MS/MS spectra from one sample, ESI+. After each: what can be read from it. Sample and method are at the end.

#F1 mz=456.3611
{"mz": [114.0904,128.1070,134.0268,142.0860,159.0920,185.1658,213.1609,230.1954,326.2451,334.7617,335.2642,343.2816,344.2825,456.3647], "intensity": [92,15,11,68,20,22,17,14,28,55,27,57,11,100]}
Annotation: Formula: undetermined. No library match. RT = 298 s

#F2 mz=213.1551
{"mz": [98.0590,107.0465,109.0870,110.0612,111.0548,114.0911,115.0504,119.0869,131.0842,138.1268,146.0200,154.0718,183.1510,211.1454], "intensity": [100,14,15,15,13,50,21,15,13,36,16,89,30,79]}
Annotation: Formula: undetermined. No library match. RT = 299 s

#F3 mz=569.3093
{"mz": [169.1333,183.1495,185.1629,197.1278,198.1313,211.1436,212.1466,261.1442,310.2129,311.2136,395.3005,423.2955,457.2652,569.3135], "intensity": [51,46,17,73,13,100,13,34,72,17,13,32,41,85], "ion": ["","","","","","","","","","","C20H43O7+","C21H43O8+","C20H41O11+","C24H50NaO13+ (precursor)"]}
Annotation: Tentatively dodecaethylene glycol, OCCOCCOCCOCCOCCOCCOCCOCCOCCOCCOCCOCCO (C24H50O13, [M+Na]+). This ion alone may not settle the call. (p = 0.65). RT = 301 s

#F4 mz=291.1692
{"mz": [95.0846,103.0531,115.0529,130.0633,134.0264,135.0280,144.0801,156.1374,158.0611,159.0929,168.0824,170.0979,190.1245,214.1430], "intensity": [36,15,21,26,100,14,17,63,12,17,12,16,10,24], "ion": ["C7H11+","C8H7+","C9H7+","C9H8N+","","","C10H10N+","C9H18NO+","","","","","","C11H20NO3+ loss of C5H3N"]}
Annotation: Likely formula C16H22N2O3 ([M+H]+, ion C16H23N2O3+). This scan alone may not settle the call. (p = 0.71). RT = 304 s

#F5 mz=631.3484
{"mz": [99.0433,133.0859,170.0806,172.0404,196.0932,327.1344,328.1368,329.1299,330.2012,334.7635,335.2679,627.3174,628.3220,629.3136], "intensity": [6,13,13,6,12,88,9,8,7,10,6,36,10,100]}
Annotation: Ion formula probably C28H55O15+. This scan alone may not settle the call. Some main peaks are unassigned, so the spectrum may be mixed. RT = 305 s

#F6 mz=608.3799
{"mz": [103.0376,120.0797,131.0689,133.0853,150.0586,177.1132,211.1437,221.1364,231.1111,245.1135,246.1178,327.1335,591.3583,608.3795], "intensity": [15,10,8,100,12,57,10,12,14,95,8,25,22,12], "ion": ["C4H7O3+","","C6H11O3+","C6H13O3+","","","","C10H21O5+","","C15H17O3+","","","C26H55O14+ loss of NH3","C26H58NO14+ (precursor)"]}
Annotation: Ion formula probably C26H58NO14+. (p = 0.83). RT = 306 s

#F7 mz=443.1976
{"mz": [133.0639,149.0592,159.0442,176.0567,176.0698,215.1065,216.1098,232.1330,233.1173,250.1434,268.1540,407.1807,425.1913,443.2017], "intensity": [15,18,36,13,18,72,12,100,26,75,46,21,24,37], "ion": ["C9H9O+","C9H9O2+","C10H7O2+","","C10H10NO2+","C14H15O2+","","C14H18NO2+","C14H17O3+","C14H20NO3+","C14H22NO4+ (*NC(CC(C)C)C(O)Cc1cccc(O)c1C(=O)O)","C20H27N2O7+ loss of 2 H2O","C20H29N2O8+ loss of H2O","C20H31N2O9+ (precursor)"]}
Annotation: [M+H]+ of C20H30N2O9, probably Amicoumacin B, CC(C)CC(NC(=O)C(O)C(O)C(N)CC(=O)O)C(O)Cc1cccc(O)c1C(=O)O. (p = 0.74). RT = 307 s.
Ranked candidates for C20H30N2O9 [M+H]+: Amicoumacin B, CC(C)CC(NC(=O)C(O)C(O)C(N)CC(=O)O)C(O)Cc1cccc(O)c1C(=O)O (0.74); none of these (0.26)

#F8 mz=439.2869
{"mz": [133.0639,149.0590,159.0441,176.0571,176.0695,197.0959,215.1065,232.1330,233.1173,250.1436,268.1542,407.1813,408.1661,425.1914], "intensity": [13,18,35,12,16,10,71,100,26,77,45,21,10,23], "ion": ["C9H9O+","C9H9O2+","C10H7O2+","","C10H10NO2+","C14H13O+","C14H15O2+","C14H18NO2+","C14H17O3+","C14H20NO3+","C14H22NO4+","","",""]}
Annotation: Ion formula probably C22H39N4O5+. (p = 0.59). RT = 308 s

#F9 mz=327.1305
{"mz": [100.1106,114.0900,128.1067,130.0640,133.0852,142.0848,170.0585,172.0388,177.1113,188.0722,196.0937,231.0591,232.0626,327.1340], "intensity": [89,100,70,26,49,38,16,21,22,20,73,60,17,70], "ion": ["","C6H12NO+","","C9H8N+","","C7H12NO2+","C11H8NO+","C10H6NO2+","","","C10H14NO3+","","","C18H19N2O4+ (precursor)"]}
Annotation: Ion formula probably C18H19N2O4+. The call may need more than this one scan. (p = 0.57). RT = 311 s.
Ranked candidates for C18H18N2O4 [M+H]+: O=C1NC(Cc2ccc(O)c(O)c2)C(=O)NC1Cc1ccccc1 (0.23); none of these (0.77)

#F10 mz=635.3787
{"mz": [131.0697,133.0849,177.1127,194.1181,211.1438,221.1381,230.1407,309.1768,326.2104,360.1927,423.2559,520.3103,617.3140,635.3823], "intensity": [24,100,37,12,13,21,25,14,22,21,33,15,13,20], "ion": ["C6H11O3+","C6H13O3+ (*CCOCCOCCO)","","","","C10H21O5+ (*CCOCCOCCOCCOCCO)","","","","","","","","C28H59O15+ (precursor)"]}
Annotation: [M+H]+ of C28H58O15, probably HO-PEG14-OH, OCCOCCOCCOCCOCCOCCOCCOCCOCCOCCOCCOCCOCCOCCO. Likely class: Organooxygen compounds. This scan alone may not settle the call. (p = 0.78). RT = 315 s.
Ranked candidates for C28H58O15 [M+H]+: HO-PEG14-OH, OCCOCCOCCOCCOCCOCCOCCOCCOCCOCCOCCOCCOCCOCCO (0.78); COC(COCCO)COCC(COCC(COCC(COCC(COCC(COCCO)OC)OC)OC)OC)OC (0.03); none of these (0.19)

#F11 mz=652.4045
{"mz": [103.0388,133.0854,134.0249,170.0806,173.1292,177.1115,188.0897,197.1293,263.1346,331.0785,336.1487,476.2071,635.3787,636.3912], "intensity": [26,100,22,16,12,44,16,12,11,29,11,11,14,10], "ion": ["C4H7O3+","C6H13O3+ (*CCOCCOCCO)","","C8H12NO3+","","","C8H14NO4+","C15H17+","","","","","C28H59O15+ loss of NH3",""]}
Annotation: [M+NH4]+ of C28H58O15, probably HO-PEG14-OH, OCCOCCOCCOCCOCCOCCOCCOCCOCCOCCOCCOCCOCCOCCO. (p = 0.79). RT = 316 s.
Ranked candidates for C28H58O15 [M+NH4]+: HO-PEG14-OH, OCCOCCOCCOCCOCCOCCOCCOCCOCCOCCOCCOCCOCCOCCO (0.79); none of these (0.21)

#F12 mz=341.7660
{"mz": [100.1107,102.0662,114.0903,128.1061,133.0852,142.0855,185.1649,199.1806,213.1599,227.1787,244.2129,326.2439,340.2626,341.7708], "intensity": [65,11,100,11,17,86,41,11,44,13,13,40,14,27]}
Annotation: Small ions: 100.1107 C6H14N+. Formula: undetermined. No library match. RT = 318 s

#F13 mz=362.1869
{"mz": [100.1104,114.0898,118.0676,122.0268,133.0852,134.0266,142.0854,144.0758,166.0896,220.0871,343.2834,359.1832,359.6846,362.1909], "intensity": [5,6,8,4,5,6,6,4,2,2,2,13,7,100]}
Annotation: Small ions: 100.1104 C6H14N+. Formula: undetermined. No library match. RT = 319 s

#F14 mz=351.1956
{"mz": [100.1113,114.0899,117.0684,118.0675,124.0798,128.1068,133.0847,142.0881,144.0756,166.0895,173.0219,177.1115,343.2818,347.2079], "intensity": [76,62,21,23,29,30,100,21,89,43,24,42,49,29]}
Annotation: Small ions: 100.1113 C6H14N+. Formula: undetermined. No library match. RT = 320 s

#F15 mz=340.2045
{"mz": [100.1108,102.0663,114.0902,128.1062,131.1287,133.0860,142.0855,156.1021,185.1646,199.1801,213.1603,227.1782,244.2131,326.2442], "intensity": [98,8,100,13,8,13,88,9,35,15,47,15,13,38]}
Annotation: Small ions: 131.1287 C5H15N4+, 100.1108 C6H14N+. Formula: undetermined. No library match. RT = 321 s

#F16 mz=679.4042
{"mz": [97.0279,131.0697,133.0853,134.0870,136.0619,175.0970,177.1115,219.1301,243.1164,265.1665,309.1917,326.2477,621.3482,679.4091], "intensity": [9,8,100,6,13,5,36,5,5,7,5,6,5,5], "ion": ["C5H5O2+","C6H11O3+","C6H13O3+ (*CCOCCOCCO)","","","C8H15O4+","","","C19H15+","","C14H29O7+ (*CCOCCOCCOCCOCCOCCOCCO)","","","C30H63O16+ (precursor)"]}
Annotation: [M+H]+ of C30H62O16, probably HO-PEG15-OH, OCCOCCOCCOCCOCCOCCOCCOCCOCCOCCOCCOCCOCCOCCOCCO. Likely class: Organooxygen compounds. (p = 0.83). RT = 321 s.
Ranked candidates for C30H62O16 [M+H]+: HO-PEG15-OH, OCCOCCOCCOCCOCCOCCOCCOCCOCCOCCOCCOCCOCCOCCOCCO (0.83); none of these (0.17)

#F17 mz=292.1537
{"mz": [95.0839,102.0540,103.0545,115.0542,117.0686,120.0826,130.0652,137.0949,159.0452,159.0905,200.1072,203.1088,228.1422,246.1323], "intensity": [45,28,20,36,46,100,38,76,31,31,20,70,37,20], "ion": ["C7H11+","C4H8NO2+","C8H7+","C9H7+","C9H9+","C5H14NS+","C9H8N+","C9H13O+","C7H11O2S+","","C10H18NOS+ loss of C3H8O3","C10H19O2S+ loss of C3H7NO2","C12H22NOS+ loss of CH2O2 + H2O",""]}
Annotation: Likely formula C13H25NO4S ([M+H]+, ion C13H26NO4S+). This scan alone may not settle the call. (p = 0.73). RT = 326 s.
Ranked candidates for C13H25NO4S [M+H]+: NC(CCSCCCCCCCCC(=O)O)C(=O)O (in silico) (0.11); none of these (0.89)

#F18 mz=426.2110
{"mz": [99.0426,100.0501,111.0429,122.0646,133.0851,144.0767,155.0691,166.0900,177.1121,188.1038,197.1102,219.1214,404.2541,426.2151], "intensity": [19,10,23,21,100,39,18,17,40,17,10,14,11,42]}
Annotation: Candidate ion formulas, none certain: C18H36NO8S+ (89% of fragment height). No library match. RT = 333 s

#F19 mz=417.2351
{"mz": [102.0669,124.0797,133.0852,144.0763,149.0224,155.0979,166.0903,177.1124,188.1026,210.1162,221.1381,299.2144,392.2531,392.7552], "intensity": [9,11,100,79,16,10,56,46,30,15,15,12,34,26], "ion": ["","","","","C8H5O3+","","","","","","","","",""]}
Annotation: Likely formula C23H32N2O5 ([M+H]+, ion C23H33N2O5+). (p = 0.78). RT = 335 s

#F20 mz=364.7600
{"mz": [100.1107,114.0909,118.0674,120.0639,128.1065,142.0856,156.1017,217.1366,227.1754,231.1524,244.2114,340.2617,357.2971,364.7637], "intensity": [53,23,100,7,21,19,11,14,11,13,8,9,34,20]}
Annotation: Small ions: 120.0639 C4H10NO3+, 100.1107 C6H14N+. Formula: undetermined. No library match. RT = 337 s

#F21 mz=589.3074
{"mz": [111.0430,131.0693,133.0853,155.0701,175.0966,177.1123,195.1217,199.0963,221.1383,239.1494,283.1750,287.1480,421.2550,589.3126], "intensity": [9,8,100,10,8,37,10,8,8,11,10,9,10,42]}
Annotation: Candidate ion formulas, none certain: C29H50O10P+ (92% of fragment height). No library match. RT = 343 s

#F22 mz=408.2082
{"mz": [100.0386,124.0381,134.0265,159.0436,159.0762,215.1057,232.1326,233.1173,250.1438,251.1472,373.1756,374.1602,391.1858,408.2128], "intensity": [19,21,40,33,21,75,100,23,82,21,33,27,32,27], "ion": ["C4H6NO2+","C6H6NO2+","","C10H7O2+","C6H11N2O3+","C14H15O2+","C14H18NO2+","C14H17O3+","C14H20NO3+","","C20H25N2O5+ loss of H2O + NH3","","C20H27N2O6+ loss of NH3","C20H30N3O6+ (precursor)"]}
Annotation: Likely formula C20H29N3O6 ([M+H]+, ion C20H30N3O6+). (p = 0.80). RT = 346 s.
Ranked candidates for C20H29N3O6 [M+H]+: CC(C)CC(NC(=O)CC(O)C(N)CC(N)=O)C1Cc2cccc(O)c2C(=O)O1 (in silico) (0.11); none of these (0.89)

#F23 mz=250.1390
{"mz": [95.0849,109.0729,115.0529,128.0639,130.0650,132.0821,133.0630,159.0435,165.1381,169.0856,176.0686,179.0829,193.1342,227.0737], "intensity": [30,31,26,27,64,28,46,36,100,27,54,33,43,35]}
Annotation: Ion formula probably C14H20NO3+. This scan alone may not settle the call. Some main peaks are unassigned, so the spectrum may be mixed. RT = 349 s

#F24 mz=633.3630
{"mz": [111.0431,131.0695,133.0852,134.0886,137.0591,155.0699,177.1119,195.1223,221.1383,239.1480,243.1234,283.1753,287.1485,327.2023], "intensity": [8,7,100,7,6,7,35,8,8,10,6,8,8,8], "ion": ["C6H7O2+","C6H11O3+","C6H13O3+","","C8H9O2+","C8H11O3+","","C8H19O5+","C10H21O5+","C10H23O6+","C12H19O5+","C12H27O7+","C14H23O6+","C14H31O8+"]}
Annotation: Ion formula probably C28H57O15+. This scan alone may not settle the call. (p = 0.71). RT = 351 s.
Ranked candidates for C28H56O15 [M+H]+: COC(=O)CCOCCOCCOCCOCCOCCOCCOCCOCCOCCOCCOCCOCCO (0.27); CC(=O)OCCOCCOCCOCCOCCOCCOCCOCCOCCOCCOCCOCCOCCO (0.07); none of these (0.66)

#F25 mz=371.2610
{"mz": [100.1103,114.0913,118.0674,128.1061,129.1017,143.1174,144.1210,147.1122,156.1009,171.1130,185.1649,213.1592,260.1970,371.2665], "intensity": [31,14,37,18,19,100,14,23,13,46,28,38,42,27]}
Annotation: Small ions: 100.1103 C6H14N+. Formula: undetermined. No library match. RT = 351 s

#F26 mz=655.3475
{"mz": [95.0477,131.0692,133.0851,134.0884,155.0700,175.0963,177.1120,195.1230,221.1386,239.1488,243.1218,287.1493,652.3422,655.3517], "intensity": [5,5,69,5,6,6,26,5,5,5,5,5,8,100], "ion": ["C6H7O+","C6H11O3+","C6H13O3+","","C8H11O3+","C8H15O4+","","C8H19O5+","C10H21O5+","C10H23O6+","C12H19O5+","C14H23O6+","",""]}
Annotation: Likely formula C30H54O15 ([M+H]+, ion C30H55O15+). (p = 0.73). RT = 352 s

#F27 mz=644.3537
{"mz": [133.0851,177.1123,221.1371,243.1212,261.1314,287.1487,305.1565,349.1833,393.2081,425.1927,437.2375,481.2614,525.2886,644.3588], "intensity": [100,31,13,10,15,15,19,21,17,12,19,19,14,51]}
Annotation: Candidate ion formulas, none certain: C39H50NO7+ (93% of fragment height). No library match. RT = 352 s

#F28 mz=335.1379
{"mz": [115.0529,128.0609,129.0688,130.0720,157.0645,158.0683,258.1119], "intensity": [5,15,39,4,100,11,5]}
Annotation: Candidate ion formulas, none certain: C20H19N2O3+ (97% of fragment height). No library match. RT = 353 s

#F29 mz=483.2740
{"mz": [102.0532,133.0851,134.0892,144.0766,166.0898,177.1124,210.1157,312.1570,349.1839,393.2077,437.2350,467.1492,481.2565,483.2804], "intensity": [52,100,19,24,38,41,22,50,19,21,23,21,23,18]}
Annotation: Neutral losses: C2H6O to 437.2350. Small ions: 102.0532 C4H8NO2+. Formula: undetermined. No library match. RT = 354 s

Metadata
Sample origin: Photorhabdus or Xenorhabdus
MS platform: impact
Preparation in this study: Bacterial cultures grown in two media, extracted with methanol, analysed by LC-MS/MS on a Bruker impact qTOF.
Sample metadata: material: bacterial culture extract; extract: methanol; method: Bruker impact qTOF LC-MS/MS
Data set: PhotoXeno Thai screen
